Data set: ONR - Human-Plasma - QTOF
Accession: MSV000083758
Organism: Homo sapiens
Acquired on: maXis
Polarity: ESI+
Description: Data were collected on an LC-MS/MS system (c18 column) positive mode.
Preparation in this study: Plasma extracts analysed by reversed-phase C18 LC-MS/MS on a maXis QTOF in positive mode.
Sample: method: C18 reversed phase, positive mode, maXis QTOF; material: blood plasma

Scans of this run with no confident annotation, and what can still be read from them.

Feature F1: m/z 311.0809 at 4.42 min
(92.049; 20) (C6H6N+)
(93.055; 2)
(108.044; 41) (C6H6NO+)
(127.050; 4) (C5H7N2O2+)
(141.053; 4)
(154.061; 11) (C6H8N3O2+)
(155.068; 7)
(156.011; 37) (C6H6NO2S+)
(156.076; 100) (C6H10N3O2+)
(157.014; 2)
(157.079; 5)
(173.058; 10) (C9H7N3O+•)
(218.023; 8) (C6H8N3O4S+)
(230.080; 4)
(245.103; 10) (C12H13N4O2+)
(311.081; 16) (C12H15N4O4S+ (precursor))
What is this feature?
Likely Sulfadimethoxine, COc1cc(NS(=O)(=O)c2ccc(N)cc2)nc(OC)n1 (C12H14N4O4S, [M+H]+). Likely class: Benzene and substituted derivatives. (p = 0.79).
Possible structures for C12H14N4O4S [M+H]+ (probability): Sulfadimethoxine, COc1cc(NS(=O)(=O)c2ccc(N)cc2)nc(OC)n1: 0.79 | sulphamoprine, COc1cc(OC)nc(NS(=O)(=O)c2ccc(N)cc2)n1: 0.09 | Sulfadoxine, COc1ncnc(NS(=O)(=O)c2ccc(N)cc2)c1OC: 0.05 | other: 0.07

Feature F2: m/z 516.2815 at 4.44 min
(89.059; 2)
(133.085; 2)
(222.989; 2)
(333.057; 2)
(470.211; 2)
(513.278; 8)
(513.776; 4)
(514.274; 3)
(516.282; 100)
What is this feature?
Ion formula probably C22H46NO10S+. A better scan would help confirm this.

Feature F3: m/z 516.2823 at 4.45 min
(133.085; 7) (C6H13O3+)
(514.238; 5)
(516.282; 100) (C22H46NO10S+ (precursor))
Best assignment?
[M+NH4]+ of C22H42O10S; a weak lead is CCCCCCCCCCCCOCCOCCOCCOC(=O)CC(C(=O)O)S(=O)(=O)O or something close to it. A better scan would help confirm this. (p = 0.60).
Possible structures for C22H42O10S [M+NH4]+ (probability): CCCCCCCCCCCCOCCOCCOCCOC(=O)CC(C(=O)O)S(=O)(=O)O: 0.60 | other: 0.40

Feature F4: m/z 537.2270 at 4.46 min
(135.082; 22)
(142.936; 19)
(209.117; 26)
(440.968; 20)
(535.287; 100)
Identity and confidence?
Ion formula probably C26H37N2O8S+. A better scan would help confirm this. Much of the strong signal is not assigned to this ion.

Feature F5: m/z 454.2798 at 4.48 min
(179.132; 4)
(279.156; 4)
(290.211; 65) (C18H28NO2+)
(291.216; 14)
(308.223; 7) (C18H30NO3+)
(309.226; 6) (C15H33O6+)
(436.272; 13)
(452.268; 7)
(454.278; 100) (C24H40NO7+ (precursor))
Identity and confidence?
C24H40NO7+; most likely C24H39NO7 as [M+H]+. No structure assigned. (p = 0.85)

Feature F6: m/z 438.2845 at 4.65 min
(193.122; 4) (C12H17O2+)
(246.218; 5)
(247.137; 4)
(272.201; 7) (C18H26NO+)
(274.216; 72) (C18H28NO+)
(275.219; 24)
(292.229; 15)
(418.258; 4)
(438.284; 100) (C24H40NO6+ (precursor))
Best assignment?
Ion formula probably C24H40NO6+. (p = 0.57)

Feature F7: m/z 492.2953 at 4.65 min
(317.206; 8)
(328.226; 9) (C21H30NO2+)
(346.236; 13) (C21H32NO3+)
(474.272; 4)
(490.279; 7)
(492.295; 100) (C27H42NO7+ (precursor))
Annotation?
Ion formula probably C27H42NO7+. (p = 0.83).
Possible structures for C27H43NO8 [M+H-H2O]+ (probability): CC1OC(OC2CCC3(C)C(CCC4C3CCC3(C)C(C=C[N+](=O)[O-])CCC43O)C2)C(O)C(O)C1O: 0.11 | other: 0.89

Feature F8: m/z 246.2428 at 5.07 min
(88.075; 12) (C4H10NO+)
(95.087; 6)
(107.086; 5) (C8H11+)
(121.102; 6) (C9H13+)
(131.084; 9)
(156.174; 6) (C10H22N+)
(163.147; 12)
(180.173; 6)
(181.177; 6)
(202.217; 7) (C12H28NO+)
(228.232; 24) (C14H30NO+)
(246.242; 100) (C14H32NO2+ (precursor))
What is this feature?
[M+H]+ of C14H31NO2; a weak lead is 2-[decyl(2-hydroxyethyl)amino]ethanol, CCCCCCCCCCN(CCO)CCO or something close to it. Likely class: Organonitrogen compounds. (p = 0.58).
Possible structures (probability): 2-[decyl(2-hydroxyethyl)amino]ethanol, CCCCCCCCCCN(CCO)CCO as [M+H]+: 0.58 | Myristic acid, CCCCCCCCCCCCCC(=O)O as [M+NH4]+: 0.04 | 3-[3-hydroxypropyl(octyl)amino]propan-1-ol, CCCCCCCCN(CCCO)CCCO as [M+H]+: 0.03 | other: 0.35

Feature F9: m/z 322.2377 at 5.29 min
(122.061; 5)
(123.067; 3)
(136.075; 6) (C8H10NO+)
(137.083; 2)
(150.092; 2)
(178.121; 2)
(179.130; 7) (C11H17NO+•)
(180.134; 2)
(192.137; 4) (C12H18NO+)
(206.153; 2) (C13H20NO+)
(262.216; 10) (C17H28NO+)
(263.219; 1)
(290.212; 51) (C18H28NO2+)
(291.215; 10)
(292.217; 1)
(322.238; 100) (C19H32NO3+ (precursor))
Identity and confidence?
[M+H]+ of C19H31NO3; a weak lead is methyl 12-(5-hydroxy-6-methyl-2-pyridinyl)dodecanoate, COC(=O)CCCCCCCCCCCc1ccc(O)c(C)n1 or something close to it. (p = 0.50).
Possible structures for C19H31NO3 [M+H]+ (probability): methyl 12-(5-hydroxy-6-methyl-2-pyridinyl)dodecanoate, COC(=O)CCCCCCCCCCCc1ccc(O)c(C)n1: 0.27 | other: 0.73

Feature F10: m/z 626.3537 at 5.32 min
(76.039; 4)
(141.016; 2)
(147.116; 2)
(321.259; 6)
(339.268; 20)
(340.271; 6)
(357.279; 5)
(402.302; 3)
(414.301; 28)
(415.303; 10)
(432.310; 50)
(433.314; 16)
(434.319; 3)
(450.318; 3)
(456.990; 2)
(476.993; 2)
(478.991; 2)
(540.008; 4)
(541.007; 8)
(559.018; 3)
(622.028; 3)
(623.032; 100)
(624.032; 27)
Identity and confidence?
C32H52NO11+; most likely C32H51NO11 as [M+H]+. No structure assigned. Much of the strong signal is not assigned to this ion.

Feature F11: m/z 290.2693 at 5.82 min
(88.076; 15) (C4H10NO+)
(118.085; 12) (C5H12NO2+)
(160.082; 5)
(231.135; 5)
(242.248; 100) (C15H32NO+)
(243.254; 18)
(246.221; 9)
(272.260; 9) (C16H34NO2+)
(274.218; 9)
(288.291; 5)
(290.270; 42) (C16H36NO3+ (precursor))
Annotation?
Ion formula probably C16H36NO3+. (p = 0.50).
Possible structures for C16H36NO3 [M]+ (probability): dodecyl-hydroxy-bis(2-hydroxyethyl)azanium, CCCCCCCCCCCC[N+](O)(CCO)CCO: 0.43 | other: 0.57

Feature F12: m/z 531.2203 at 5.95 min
(199.021; 3)
(309.183; 38)
(310.185; 8)
(355.188; 95) (C20H28NaO4+)
(356.191; 22)
(357.194; 3)
(373.200; 3)
(485.213; 11) (C25H34NaO8+)
(486.217; 3)
(531.219; 100) (C26H36NaO10+ (precursor))
Annotation?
C26H36NaO10+; most likely C26H36O10 as [M+Na]+. No structure assigned. (p = 0.90)

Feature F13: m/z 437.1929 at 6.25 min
(121.104; 5)
(145.101; 6) (C11H13+)
(151.065; 4)
(191.141; 5) (C11H20NaO+)
(200.146; 5)
(247.205; 4) (C17H27O+)
(275.201; 6) (C18H27O2+)
(303.123; 13) (C17H19O5+)
(437.193; 100) (C24H30NaO6+ (precursor))
What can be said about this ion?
Ion formula probably C24H30NaO6+. A better scan would help confirm this. (p = 0.85).
Possible structures for C24H30O6 [M+Na]+ (probability): Dimethyldibenzylidene sorbitol, Cc1ccc(C2OC3COC(c4ccc(C)c(C)c4)OC3C(C(O)CO)O2)cc1C: 0.42 | CCc1ccc(C2OC3COC(c4ccc(CC)cc4)OC3C(C(O)CO)O2)cc1: 0.14 | Cc1cccc(C2OC3COC(c4cccc(C)c4C)OC3C(C(O)CO)O2)c1C: 0.03 | other: 0.41

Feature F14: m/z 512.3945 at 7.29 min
(102.090; 12) (C5H12NO+)
(123.116; 17) (C9H15+)
(255.232; 28) (C16H31O2+)
(272.260; 10)
(312.291; 100) (C19H38NO2+)
(313.294; 15)
(338.308; 5)
(512.392; 25) (C29H54NO6+ (precursor))
Identity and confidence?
C29H54NO6+; most likely C29H53NO6 as [M+H]+. No structure assigned. (p = 0.76).
Possible structures for C29H53NO6 [M+H]+ (probability): CCCCCCCCCCCCCC(=O)OCCN1C(C)(C)CC(OC(=O)CCC(=O)O)CC1(C)C (in silico): 0.17 | other: 0.83

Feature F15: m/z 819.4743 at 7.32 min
(321.143; 8) (C12H27NaO6P+)
(419.181; 16)
(420.190; 5)
(421.234; 100)
(422.235; 28)
(475.246; 3)
What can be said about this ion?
Ion formula probably C36H78NaO14P2+. (p = 0.82)

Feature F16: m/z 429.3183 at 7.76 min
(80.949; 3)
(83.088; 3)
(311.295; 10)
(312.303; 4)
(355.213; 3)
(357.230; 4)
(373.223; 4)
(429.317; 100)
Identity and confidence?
Ion formula probably C24H45O6+. A better scan would help confirm this.

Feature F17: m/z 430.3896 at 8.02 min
(95.086; 3)
(109.099; 4)
(311.295; 100) (C20H39O2+)
(312.299; 27)
(372.250; 3)
(430.392; 12) (C25H52NO4+ (precursor))
Identity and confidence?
[M]+ of C25H52NO4; a weak lead is bis(2-hydroxyethyl)-methyl-(2-octadecanoyloxyethyl)azanium, CCCCCCCCCCCCCCCCCC(=O)OCC[N+](C)(CCO)CCO or something close to it. (p = 0.62).
Possible structures (probability): bis(2-hydroxyethyl)-methyl-(2-octadecanoyloxyethyl)azanium, CCCCCCCCCCCCCCCCCC(=O)OCC[N+](C)(CCO)CCO as [M]+: 0.62 | 2-(2-prop-2-enoxyethoxy)ethyl octadecanoate, C=CCOCCOCCOC(=O)CCCCCCCCCCCCCCCCC as [M+NH4]+: 0.04 | 2-[2-[2-(methylamino)ethoxy]ethoxy]ethyl octadecanoate, CCCCCCCCCCCCCCCCCC(=O)OCCOCCOCCNC as [M+H]+: 0.03 | other: 0.31

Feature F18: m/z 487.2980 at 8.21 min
(140.067; 2)
(263.046; 31) (C13H12O4P+)
(264.048; 4)
(319.109; 70) (C17H20O4P+)
(320.112; 16)
(337.116; 2)
(375.172; 100) (C21H28O4P+)
(376.176; 28)
(377.180; 6)
(393.178; 2)
(431.233; 13) (C25H36O4P+)
(432.236; 4)
(485.323; 3)
Identity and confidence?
[M+H]+ of C29H43O4P; best candidate, uncertain: CC(C)(C)c1cc2c(c(C(C)(C)C)c1)OP(=O)(O)Oc1c(cc(C(C)(C)C)cc1C(C)(C)C)C2. A better scan would help confirm this. (p = 0.53).
Possible structures for C29H43O4P [M+H]+ (probability): CC(C)(C)c1cc2c(c(C(C)(C)C)c1)OP(=O)(O)Oc1c(cc(C(C)(C)C)cc1C(C)(C)C)C2: 0.53 | other: 0.47

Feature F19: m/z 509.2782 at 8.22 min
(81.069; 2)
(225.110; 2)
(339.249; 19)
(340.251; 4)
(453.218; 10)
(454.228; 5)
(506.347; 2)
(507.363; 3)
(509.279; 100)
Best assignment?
Ion formula probably C29H43NaO4P+. This ion alone may not settle the call.
